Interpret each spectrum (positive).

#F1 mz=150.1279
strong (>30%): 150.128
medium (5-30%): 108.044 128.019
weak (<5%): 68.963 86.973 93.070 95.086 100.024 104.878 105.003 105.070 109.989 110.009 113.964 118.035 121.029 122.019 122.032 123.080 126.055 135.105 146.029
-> Ion formula probably C10H16N+. This spectrum alone may not be enough to confirm it. Retention 3.3 min.

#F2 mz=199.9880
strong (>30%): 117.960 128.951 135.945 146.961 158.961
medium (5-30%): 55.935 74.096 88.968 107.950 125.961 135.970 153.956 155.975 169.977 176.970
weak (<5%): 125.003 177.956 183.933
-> Likely inorganic or metal-containing ion. Confidence 0.80. Retention 3.3 min.

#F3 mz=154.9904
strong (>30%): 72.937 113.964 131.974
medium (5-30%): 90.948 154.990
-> Likely inorganic or metal-containing ion. Confidence 0.80. Retention 3.3 min.

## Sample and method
Instrument: Q Exactive
Method: LC-MS/MS, Q Exactive, DDA
Run type: blank
Dataset: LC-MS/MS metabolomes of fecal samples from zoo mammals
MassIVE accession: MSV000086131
